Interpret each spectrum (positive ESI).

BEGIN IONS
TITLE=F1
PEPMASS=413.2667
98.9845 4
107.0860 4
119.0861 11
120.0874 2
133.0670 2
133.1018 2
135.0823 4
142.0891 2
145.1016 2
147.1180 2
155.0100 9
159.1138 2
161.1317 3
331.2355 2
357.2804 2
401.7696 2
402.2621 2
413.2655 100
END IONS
Best ion formula, uncertain: C24H38NaO4+. A better scan would help confirm this. Estimated probability 0.87. Eluted at 472 s.
Fragment ions: 107.0860 C8H11+; 119.0861 C9H11+; 133.1018 C10H13+; 145.1016 C11H13+; 147.1180 C11H15+; 161.1317 C12H17+; 413.2655 C24H38NaO4+ precursor

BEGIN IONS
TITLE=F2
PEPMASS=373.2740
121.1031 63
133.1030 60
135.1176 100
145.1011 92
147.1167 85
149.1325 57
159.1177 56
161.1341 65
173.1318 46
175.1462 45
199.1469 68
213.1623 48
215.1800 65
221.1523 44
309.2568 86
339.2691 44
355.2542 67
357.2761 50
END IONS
Tentatively 12-Ketolithocholic acid, CC(CCC(=O)O)C1CCC2C3CCC4CC(O)CCC4(C)C3CC(=O)C12C or a related isomer (C24H38O4, [M+H-H2O]+). Class: Steroids and steroid derivatives. Estimated probability 0.65. Eluted at 473 s.
Ranked candidates: 12-Ketolithocholic acid, CC(CCC(=O)O)C1CCC2C3CCC4CC(O)CCC4(C)C3CC(=O)C12C as [M+H-H2O]+, p=0.44; CC(C=CC(=O)O)C1CCC2C3CCC4CCCCC4(C)C3CC(=O)C12C as [M+H]+, p=0.07; other, p=0.49
Fragment ions: 135.1176 C10H15+; 145.1011 C11H13+; 147.1167 C11H15+; 149.1325 C11H17+; 159.1177 C12H15+; 173.1318 C13H17+; 199.1469 C15H19+ (C9H18O3 lost); 213.1623 C16H21+ (C8H16O3 lost); 215.1800 C16H23+ (C8H14O3 lost); 221.1523 C14H21O2+ (C10H16O lost); 309.2568 C23H33+ (CH2O2 + H2O lost)

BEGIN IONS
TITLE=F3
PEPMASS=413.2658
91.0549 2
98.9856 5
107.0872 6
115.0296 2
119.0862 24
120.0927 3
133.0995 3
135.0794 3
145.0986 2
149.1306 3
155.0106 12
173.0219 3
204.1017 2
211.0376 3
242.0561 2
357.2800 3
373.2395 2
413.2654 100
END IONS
Best ion formula, uncertain: C24H38NaO4+. Estimated probability 0.55. Eluted at 474 s.
Fragment ions: 91.0549 C7H7+; 119.0862 C9H11+; 173.0219 C8H6NaO3+; 413.2654 C24H38NaO4+ precursor

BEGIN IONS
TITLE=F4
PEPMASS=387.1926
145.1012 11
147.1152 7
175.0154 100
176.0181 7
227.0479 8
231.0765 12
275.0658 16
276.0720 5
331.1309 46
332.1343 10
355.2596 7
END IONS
Best ion formula, uncertain: C19H32O6P+. Estimated probability 0.66. Eluted at 475 s.
Ranked candidates for C19H31O6P [M+H]+: CC(C)(C)c1ccc(OP2(=O)OCC(CO)(CO)CO2)c(C(C)(C)C)c1 (in silico), p=0.18; other, p=0.82
Fragment ions: 145.1012 C11H13+; 175.0154 C6H8O4P+; 227.0479 C10H12O4P+ (C9H20O2 lost); 231.0765 C10H16O4P+ (C9H16O2 lost); 331.1309 C15H24O6P+ (C4H8 lost)

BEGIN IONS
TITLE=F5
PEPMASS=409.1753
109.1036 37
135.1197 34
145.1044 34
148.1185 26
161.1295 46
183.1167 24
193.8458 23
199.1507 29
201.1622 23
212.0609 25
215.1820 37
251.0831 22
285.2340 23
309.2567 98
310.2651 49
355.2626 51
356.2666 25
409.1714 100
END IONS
Best ion formula, uncertain: C21H26N2NaO5+. This ion alone may not settle the call. Some main peaks are unassigned, so the spectrum may be mixed. Eluted at 479 s.

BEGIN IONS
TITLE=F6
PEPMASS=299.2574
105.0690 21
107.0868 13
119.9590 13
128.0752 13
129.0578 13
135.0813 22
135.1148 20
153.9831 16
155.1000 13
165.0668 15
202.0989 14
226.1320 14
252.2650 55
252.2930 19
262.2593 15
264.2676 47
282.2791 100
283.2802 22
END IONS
Best ion formula, uncertain: C18H35O3+. Some main peaks are unassigned, so the spectrum may be mixed. Eluted at 499 s.

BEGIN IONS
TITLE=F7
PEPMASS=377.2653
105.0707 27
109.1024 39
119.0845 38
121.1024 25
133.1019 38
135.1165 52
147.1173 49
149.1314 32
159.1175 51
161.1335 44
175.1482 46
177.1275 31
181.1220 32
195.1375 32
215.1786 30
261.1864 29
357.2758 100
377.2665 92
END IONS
Best ion formula, uncertain: C23H37O4+. Estimated probability 0.79. Eluted at 508 s.
Fragment ions: 105.0707 C8H9+; 109.1024 C8H13+; 119.0845 C9H11+; 121.1024 C9H13+; 133.1019 C10H13+; 135.1165 C10H15+; 147.1173 C11H15+; 149.1314 C11H17+; 159.1175 C12H15+; 161.1335 C12H17+; 175.1482 C13H19+; 177.1275 C12H17O+; 181.1220 C11H17O2+ (C12H20O2 lost); 195.1375 C12H19O2+ (C11H18O2 lost); 215.1786 C16H23+ (C7H14O4 lost); 261.1864 C17H25O2+ (C6H12O2 lost); 377.2665 C23H37O4+ precursor

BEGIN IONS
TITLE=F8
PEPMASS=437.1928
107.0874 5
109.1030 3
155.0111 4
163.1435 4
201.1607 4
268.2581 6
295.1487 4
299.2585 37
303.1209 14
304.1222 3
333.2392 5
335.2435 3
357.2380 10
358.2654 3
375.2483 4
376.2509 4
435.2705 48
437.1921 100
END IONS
Best ion formula, uncertain: C24H30NaO6+. A better scan would help confirm this. Eluted at 515 s.

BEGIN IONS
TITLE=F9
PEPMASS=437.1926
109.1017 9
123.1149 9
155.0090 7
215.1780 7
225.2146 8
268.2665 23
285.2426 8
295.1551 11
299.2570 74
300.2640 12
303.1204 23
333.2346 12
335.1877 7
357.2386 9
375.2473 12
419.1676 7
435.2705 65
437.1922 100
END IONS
Best ion formula, uncertain: C24H30NaO6+. A better scan would help confirm this. Some main peaks are unassigned, so the spectrum may be mixed. Eluted at 516 s.

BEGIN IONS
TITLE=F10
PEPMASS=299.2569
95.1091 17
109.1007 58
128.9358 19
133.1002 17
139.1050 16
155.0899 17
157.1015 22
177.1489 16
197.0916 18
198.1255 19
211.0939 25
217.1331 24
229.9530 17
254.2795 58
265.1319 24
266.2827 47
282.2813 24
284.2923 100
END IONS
Best ion formula, uncertain: C18H35O3+. Some main peaks are unassigned, so the spectrum may be mixed. Eluted at 517 s.

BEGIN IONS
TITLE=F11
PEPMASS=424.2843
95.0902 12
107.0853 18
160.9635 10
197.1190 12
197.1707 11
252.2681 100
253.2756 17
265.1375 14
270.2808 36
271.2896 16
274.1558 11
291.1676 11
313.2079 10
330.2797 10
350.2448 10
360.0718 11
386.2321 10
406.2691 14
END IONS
Formula candidates: C20H43NO6P+ (61% of fragment height). Fragments with one fitting formula: 107.0853 C8H11+. Eluted at 525 s.

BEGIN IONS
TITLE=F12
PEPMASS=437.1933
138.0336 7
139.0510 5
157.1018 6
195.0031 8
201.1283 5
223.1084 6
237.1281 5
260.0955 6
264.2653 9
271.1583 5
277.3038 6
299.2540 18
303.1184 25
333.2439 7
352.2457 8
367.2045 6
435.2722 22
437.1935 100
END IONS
Best ion formula, uncertain: C24H30NaO6+. This ion alone may not settle the call. Eluted at 531 s.

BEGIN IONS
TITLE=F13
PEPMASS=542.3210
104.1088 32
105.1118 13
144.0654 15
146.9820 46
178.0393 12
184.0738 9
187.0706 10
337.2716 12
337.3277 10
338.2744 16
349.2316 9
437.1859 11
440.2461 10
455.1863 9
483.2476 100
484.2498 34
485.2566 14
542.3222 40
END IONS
Probably LPC 18:2, C26H50NO7P, as [M+Na]+. A better scan would help confirm this. Estimated probability 0.76. Eluted at 531 s.
Fragment ions: 144.0654 C6H10NO3+; 146.9820 C2H5NaO4P+; 483.2476 C23H41NaO7P+ (C3H9N lost); 542.3222 C26H50NNaO7P+ precursor

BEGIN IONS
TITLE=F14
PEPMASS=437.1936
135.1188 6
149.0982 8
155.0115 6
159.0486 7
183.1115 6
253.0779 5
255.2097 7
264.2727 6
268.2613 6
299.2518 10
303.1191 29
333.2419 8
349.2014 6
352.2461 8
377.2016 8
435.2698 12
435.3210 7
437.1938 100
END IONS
Ion formula C24H30NaO6+; adduct and structure open. This ion alone may not settle the call. Eluted at 532 s.

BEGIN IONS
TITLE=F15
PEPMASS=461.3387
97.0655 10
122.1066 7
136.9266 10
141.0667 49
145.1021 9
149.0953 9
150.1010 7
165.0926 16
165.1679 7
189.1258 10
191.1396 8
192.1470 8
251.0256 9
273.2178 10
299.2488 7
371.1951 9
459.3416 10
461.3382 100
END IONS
Fragments with one fitting formula: 145.1021 C11H13+. Eluted at 543 s.

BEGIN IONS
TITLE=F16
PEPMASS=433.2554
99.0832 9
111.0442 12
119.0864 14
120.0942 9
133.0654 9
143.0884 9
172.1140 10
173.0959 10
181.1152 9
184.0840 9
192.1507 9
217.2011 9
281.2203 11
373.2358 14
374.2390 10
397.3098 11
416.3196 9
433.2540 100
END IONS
Best ion formula, uncertain: C21H33N6O4+. The call may need more than this one scan. Estimated probability 0.60. Eluted at 545 s.
Fragment ions: 111.0442 C6H7O2+; 119.0864 C9H11+; 133.0654 C9H9O+; 173.0959 C12H13O+; 184.0840 C6H10N5O2+; 192.1507 C11H18N3+; 217.2011 C10H25N4O+; 373.2358 C19H29N6O2+ (C2H4O2 lost); 433.2540 C21H33N6O4+ precursor

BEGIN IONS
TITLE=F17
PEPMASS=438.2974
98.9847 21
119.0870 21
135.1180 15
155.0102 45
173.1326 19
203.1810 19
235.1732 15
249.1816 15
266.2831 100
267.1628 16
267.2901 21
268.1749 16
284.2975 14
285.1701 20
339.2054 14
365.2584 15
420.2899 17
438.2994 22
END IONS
Tentatively the lipid LPE O-16:1 (C21H44NO6P, [M+H]+). A better scan would help confirm this. Estimated probability 0.52. Eluted at 556 s.
Fragment ions: 98.9847 H4O4P+; 119.0870 C9H11+; 135.1180 C10H15+; 155.0102 C3H8O5P+; 173.1326 C13H17+; 203.1810 C15H23+; 266.2831 C18H36N+ (C3H9O6P lost); 284.2975 C18H38NO+ (C3H7O5P lost); 420.2899 C21H43NO5P+ (H2O lost); 438.2994 C21H45NO6P+ precursor

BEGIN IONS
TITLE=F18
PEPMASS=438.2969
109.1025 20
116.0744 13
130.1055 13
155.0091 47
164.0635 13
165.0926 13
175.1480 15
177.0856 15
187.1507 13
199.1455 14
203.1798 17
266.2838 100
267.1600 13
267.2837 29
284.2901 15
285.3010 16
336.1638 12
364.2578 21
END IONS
Best ion formula, uncertain: C21H45NO6P+. Eluted at 558 s.

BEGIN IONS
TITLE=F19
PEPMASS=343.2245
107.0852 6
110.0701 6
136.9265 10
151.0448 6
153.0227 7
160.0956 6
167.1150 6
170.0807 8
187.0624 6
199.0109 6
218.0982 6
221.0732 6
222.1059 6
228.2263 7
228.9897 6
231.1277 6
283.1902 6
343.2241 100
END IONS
Best ion formula, uncertain: C22H31O3+. A better scan would help confirm this. Eluted at 558 s.

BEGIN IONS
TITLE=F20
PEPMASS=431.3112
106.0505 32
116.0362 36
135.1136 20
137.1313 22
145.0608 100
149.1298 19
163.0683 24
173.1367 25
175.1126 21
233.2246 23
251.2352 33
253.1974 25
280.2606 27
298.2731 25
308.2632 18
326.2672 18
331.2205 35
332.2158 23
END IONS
Likely formula C22H42N2O6 ([M+H]+, ion C22H43N2O6+). A better scan would help confirm this. Estimated probability 0.91. Eluted at 559 s.
Ranked candidates for C22H42N2O6 [M+H]+: N-3-hydroxy-13-methyl-hexadecanoyl glycyl-serine, CC(C)CCCCCCCCCCCC(O)CC(=O)NCC(=O)NC(CO)C(=O)O, p=0.27; CCCCCCCCCCCCCCC(O)CC(=O)NCC(=O)NC(CO)C(=O)O (in silico), p=0.04; other, p=0.69
Fragment ions: 106.0505 C3H8NO3+; 135.1136 C5H15N2O2+; 145.0608 C5H9N2O3+; 149.1298 C6H17N2O2+; 175.1126 C12H15O+; 233.2246 C12H29N2O2+ (C10H14O4 lost); 251.2352 C17H31O+ (C5H12N2O5 lost); 253.1974 C19H25+ (C3H18N2O6 lost); 298.2731 C18H36NO2+ (C4H7NO4 lost); 326.2672 C19H36NO3+ (C3H7NO3 lost); 331.2205 C16H31N2O5+ (C6H12O lost)

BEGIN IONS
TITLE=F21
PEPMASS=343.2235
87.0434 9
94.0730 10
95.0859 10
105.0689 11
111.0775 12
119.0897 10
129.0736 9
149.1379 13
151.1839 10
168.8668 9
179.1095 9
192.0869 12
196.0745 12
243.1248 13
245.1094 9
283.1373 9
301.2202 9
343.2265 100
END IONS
Best ion formula, uncertain: C22H31O3+. A better scan would help confirm this. Eluted at 565 s.

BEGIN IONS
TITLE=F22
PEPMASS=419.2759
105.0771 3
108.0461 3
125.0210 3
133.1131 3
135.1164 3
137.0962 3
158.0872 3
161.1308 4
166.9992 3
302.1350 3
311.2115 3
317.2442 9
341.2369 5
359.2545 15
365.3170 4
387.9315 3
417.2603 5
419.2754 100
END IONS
Best ion formula, uncertain: C23H40NaO5+. Eluted at 568 s.

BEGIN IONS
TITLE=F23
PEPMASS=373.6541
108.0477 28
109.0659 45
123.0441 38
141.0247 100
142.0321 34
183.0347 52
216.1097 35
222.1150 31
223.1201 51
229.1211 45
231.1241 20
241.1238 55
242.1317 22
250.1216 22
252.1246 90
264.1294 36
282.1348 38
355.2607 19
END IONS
Fragments with one fitting formula: 109.0659 C7H9O+. Eluted at 571 s.

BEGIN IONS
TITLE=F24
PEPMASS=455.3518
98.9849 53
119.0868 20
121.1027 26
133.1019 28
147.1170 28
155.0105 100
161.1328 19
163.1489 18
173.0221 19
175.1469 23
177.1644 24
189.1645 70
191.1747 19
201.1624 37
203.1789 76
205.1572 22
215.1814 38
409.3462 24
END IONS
Ion formula C30H47O3+; adduct and structure open. Estimated probability 0.92. Eluted at 577 s.
Fragment ions: 119.0868 C9H11+; 121.1027 C9H13+; 133.1019 C10H13+; 147.1170 C11H15+; 161.1328 C12H17+; 163.1489 C12H19+; 175.1469 C13H19+; 177.1644 C13H21+; 189.1645 C14H21+; 201.1624 C15H21+; 203.1789 C15H23+; 215.1814 C16H23+; 409.3462 C29H45O+ (CH2O2 lost)

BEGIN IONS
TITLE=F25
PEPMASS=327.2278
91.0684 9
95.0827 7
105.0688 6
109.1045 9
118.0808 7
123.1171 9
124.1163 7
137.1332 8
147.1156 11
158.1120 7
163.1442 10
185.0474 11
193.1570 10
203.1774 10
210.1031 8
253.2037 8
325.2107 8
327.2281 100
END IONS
Best ion formula, uncertain: C20H32NaO2+. A better scan would help confirm this. Eluted at 589 s.

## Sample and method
Organism: Homo sapiens
MS platform: maXis
Study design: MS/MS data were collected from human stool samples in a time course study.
Method: maXis instrument, MS/MS
Material: stool
Title: Human Stool Study from Human Stool
Repository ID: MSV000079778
